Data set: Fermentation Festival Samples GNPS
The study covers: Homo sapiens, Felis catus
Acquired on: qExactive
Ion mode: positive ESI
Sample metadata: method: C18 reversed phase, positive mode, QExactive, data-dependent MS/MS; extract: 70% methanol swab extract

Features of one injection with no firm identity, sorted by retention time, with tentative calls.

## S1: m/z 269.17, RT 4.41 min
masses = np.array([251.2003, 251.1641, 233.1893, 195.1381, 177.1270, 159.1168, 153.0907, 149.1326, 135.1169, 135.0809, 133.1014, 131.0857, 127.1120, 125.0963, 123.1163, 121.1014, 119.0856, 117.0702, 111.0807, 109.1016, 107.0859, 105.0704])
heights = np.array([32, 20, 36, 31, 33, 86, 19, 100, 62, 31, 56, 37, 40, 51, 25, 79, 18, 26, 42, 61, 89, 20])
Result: By mass alone: 149.1326 C11H17+, 135.1169 C10H15+, 135.0809 C9H11O+, 133.1014 C10H13+, 127.1120 C8H15O+, 125.0963 C8H13O+, 119.0856 C9H11+, 111.0807 C7H11O+, 109.1016 C8H13+, 107.0859 C8H11+, 105.0704 C8H9+. Formula: undetermined. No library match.

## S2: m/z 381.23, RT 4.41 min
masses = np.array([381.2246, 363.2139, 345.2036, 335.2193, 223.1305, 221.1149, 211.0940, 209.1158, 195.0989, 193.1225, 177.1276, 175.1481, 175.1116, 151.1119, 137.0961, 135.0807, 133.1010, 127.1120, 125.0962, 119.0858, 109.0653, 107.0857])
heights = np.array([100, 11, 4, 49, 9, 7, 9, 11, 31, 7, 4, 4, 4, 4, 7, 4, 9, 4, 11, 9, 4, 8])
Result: By mass alone: 151.1119 C10H15O+, 137.0961 C9H13O+, 135.0807 C9H11O+, 133.1010 C10H13+, 127.1120 C8H15O+, 125.0962 C8H13O+, 119.0858 C9H11+, 109.0653 C7H9O+, 107.0857 C8H11+. Formula: undetermined. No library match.

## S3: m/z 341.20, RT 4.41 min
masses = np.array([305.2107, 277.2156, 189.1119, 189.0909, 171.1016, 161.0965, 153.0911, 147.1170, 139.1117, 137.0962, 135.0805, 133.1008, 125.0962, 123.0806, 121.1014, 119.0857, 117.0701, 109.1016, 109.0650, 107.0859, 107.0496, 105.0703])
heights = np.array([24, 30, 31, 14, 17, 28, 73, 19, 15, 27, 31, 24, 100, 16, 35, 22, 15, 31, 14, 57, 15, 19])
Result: By mass alone: 147.1170 C11H15+, 139.1117 C9H15O+, 137.0962 C9H13O+, 135.0805 C9H11O+, 133.1008 C10H13+, 125.0962 C8H13O+, 123.0806 C8H11O+, 119.0857 C9H11+, 117.0701 C9H9+, 109.1016 C8H13+, 109.0650 C7H9O+, 107.0859 C8H11+, 107.0496 C7H7O+, 105.0703 C8H9+. Formula: undetermined. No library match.

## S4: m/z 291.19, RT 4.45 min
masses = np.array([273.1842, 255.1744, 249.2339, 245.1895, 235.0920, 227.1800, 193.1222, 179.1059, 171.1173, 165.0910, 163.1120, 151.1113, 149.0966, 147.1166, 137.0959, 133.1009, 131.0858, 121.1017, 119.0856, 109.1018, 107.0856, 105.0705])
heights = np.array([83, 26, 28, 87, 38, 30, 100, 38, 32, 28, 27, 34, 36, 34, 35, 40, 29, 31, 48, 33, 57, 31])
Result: By mass alone: 171.1173 C13H15+, 147.1166 C11H15+, 133.1009 C10H13+, 131.0858 C10H11+, 119.0856 C9H11+, 109.1018 C8H13+, 107.0856 C8H11+, 105.0705 C8H9+. Formula: undetermined. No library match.

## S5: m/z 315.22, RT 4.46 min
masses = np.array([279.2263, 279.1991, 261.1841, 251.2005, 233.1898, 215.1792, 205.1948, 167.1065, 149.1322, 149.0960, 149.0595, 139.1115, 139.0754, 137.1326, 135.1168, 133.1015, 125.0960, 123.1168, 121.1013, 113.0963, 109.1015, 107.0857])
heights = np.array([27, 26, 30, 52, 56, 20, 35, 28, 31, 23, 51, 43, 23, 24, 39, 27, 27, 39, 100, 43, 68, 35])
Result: By mass alone: 149.1322 C11H17+, 139.1115 C9H15O+, 137.1326 C10H17+, 135.1168 C10H15+, 125.0960 C8H13O+, 123.1168 C9H15+, 113.0963 C7H13O+, 109.1015 C8H13+, 107.0857 C8H11+. Formula: undetermined. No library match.

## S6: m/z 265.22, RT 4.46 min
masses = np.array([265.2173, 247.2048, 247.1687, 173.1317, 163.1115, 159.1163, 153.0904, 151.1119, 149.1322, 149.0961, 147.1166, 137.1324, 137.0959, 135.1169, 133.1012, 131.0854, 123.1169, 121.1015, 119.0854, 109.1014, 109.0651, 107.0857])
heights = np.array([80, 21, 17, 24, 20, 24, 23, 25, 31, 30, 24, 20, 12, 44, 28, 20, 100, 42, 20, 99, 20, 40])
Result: Formula: undetermined. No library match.

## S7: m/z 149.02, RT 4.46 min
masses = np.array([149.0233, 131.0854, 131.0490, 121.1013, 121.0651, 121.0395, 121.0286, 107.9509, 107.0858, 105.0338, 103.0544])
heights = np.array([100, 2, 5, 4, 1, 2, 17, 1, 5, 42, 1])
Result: Formula: undetermined. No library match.

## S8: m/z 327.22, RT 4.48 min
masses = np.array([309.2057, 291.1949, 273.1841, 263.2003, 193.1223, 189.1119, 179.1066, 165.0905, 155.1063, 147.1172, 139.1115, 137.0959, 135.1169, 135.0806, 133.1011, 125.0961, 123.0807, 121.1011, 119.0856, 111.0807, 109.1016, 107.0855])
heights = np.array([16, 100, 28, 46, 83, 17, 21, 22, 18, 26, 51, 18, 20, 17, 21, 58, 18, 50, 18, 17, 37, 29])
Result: By mass alone: 147.1172 C11H15+, 139.1115 C9H15O+, 137.0959 C9H13O+, 135.1169 C10H15+, 135.0806 C9H11O+, 133.1011 C10H13+, 125.0961 C8H13O+, 123.0807 C8H11O+, 119.0856 C9H11+, 111.0807 C7H11O+, 109.1016 C8H13+, 107.0855 C8H11+. Formula: undetermined. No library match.
